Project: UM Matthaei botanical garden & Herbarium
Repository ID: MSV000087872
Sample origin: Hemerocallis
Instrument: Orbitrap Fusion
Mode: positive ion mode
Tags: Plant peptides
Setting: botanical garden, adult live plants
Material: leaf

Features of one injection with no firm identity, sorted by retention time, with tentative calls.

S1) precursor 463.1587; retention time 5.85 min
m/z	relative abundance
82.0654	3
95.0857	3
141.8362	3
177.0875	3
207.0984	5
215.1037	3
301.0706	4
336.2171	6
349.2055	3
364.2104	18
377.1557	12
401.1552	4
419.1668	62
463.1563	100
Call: Best ion formula, uncertain: C21H28NaO10+. Confidence 0.58.
Annotated peaks: m/z 463.1563 C21H28NaO10+ (precursor); m/z 419.1668 C20H28NaO8+; m/z 377.1557 C18H26NaO7+; m/z 215.1037 C12H16NaO2+; m/z 207.0984 C10H16NaO3+; m/z 95.0857 C7H11+

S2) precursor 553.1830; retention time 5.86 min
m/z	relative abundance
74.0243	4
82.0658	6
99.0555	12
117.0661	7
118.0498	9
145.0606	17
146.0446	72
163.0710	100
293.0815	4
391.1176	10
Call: Tentative formulas, best first: C28H29N2O10+ (97% of fragment height). Fragments with one fitting formula: 145.0606 C5H9N2O3+, 118.0498 C4H8NO3+, 117.0661 C4H9N2O2+, 99.0555 C4H7N2O+, 82.0658 C5H8N+.

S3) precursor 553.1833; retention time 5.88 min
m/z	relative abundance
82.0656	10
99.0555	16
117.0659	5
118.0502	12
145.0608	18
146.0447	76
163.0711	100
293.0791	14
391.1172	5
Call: Fragments with one fitting formula: 145.0608 C5H9N2O3+, 118.0502 C4H8NO3+, 99.0555 C4H7N2O+, 82.0656 C5H8N+.

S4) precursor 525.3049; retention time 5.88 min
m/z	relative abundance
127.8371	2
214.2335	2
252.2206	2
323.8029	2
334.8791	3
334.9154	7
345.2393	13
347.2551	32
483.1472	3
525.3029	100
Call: Ion C26H46NaO9+, likely [M+Na]+ of C26H46O9; structure open. This scan alone may not settle the call. Confidence 0.90.
Annotated peaks: m/z 525.3029 C26H46NaO9+ (precursor); m/z 347.2551 C20H36NaO3+; m/z 345.2393 C20H34NaO3+

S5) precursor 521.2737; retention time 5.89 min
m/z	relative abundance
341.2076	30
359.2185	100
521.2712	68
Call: Best ion formula, uncertain: C26H42NaO9+. This scan alone may not settle the call. Confidence 0.72.
Annotated peaks: m/z 521.2712 C26H42NaO9+ (precursor); m/z 359.2185 C20H32NaO4+; m/z 341.2076 C20H30NaO3+

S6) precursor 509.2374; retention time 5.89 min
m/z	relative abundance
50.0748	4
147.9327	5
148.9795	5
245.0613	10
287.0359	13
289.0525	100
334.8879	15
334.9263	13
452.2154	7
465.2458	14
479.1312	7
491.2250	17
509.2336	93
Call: Best ion formula, uncertain: C24H38NaO10+. This scan alone may not settle the call. Confidence 0.83.
Annotated peaks: m/z 509.2336 C24H38NaO10+ (precursor); m/z 491.2250 C24H36NaO9+; m/z 465.2458 C23H38NaO8+; m/z 289.0525 C9H14NaO9+

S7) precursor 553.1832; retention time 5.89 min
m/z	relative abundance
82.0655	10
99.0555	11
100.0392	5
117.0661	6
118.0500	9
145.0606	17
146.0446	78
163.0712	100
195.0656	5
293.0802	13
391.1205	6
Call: Tentative formulas, best first: C28H29N2O10+ (97% of fragment height). Fragments with one fitting formula: 145.0606 C5H9N2O3+, 118.0500 C4H8NO3+, 117.0661 C4H9N2O2+, 100.0392 C4H6NO2+, 99.0555 C4H7N2O+, 82.0655 C5H8N+.

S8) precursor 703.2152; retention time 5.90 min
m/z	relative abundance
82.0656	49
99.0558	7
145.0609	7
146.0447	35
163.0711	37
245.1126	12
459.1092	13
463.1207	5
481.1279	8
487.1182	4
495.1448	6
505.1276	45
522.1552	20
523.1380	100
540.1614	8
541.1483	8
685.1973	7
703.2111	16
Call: Tentative formulas, best first: C24H39N4O20+ (97% of fragment height); C36H35N2O13+ (94% of fragment height). Fragments with one fitting formula: 145.0609 C5H9N2O3+, 99.0558 C4H7N2O+, 82.0656 C5H8N+.
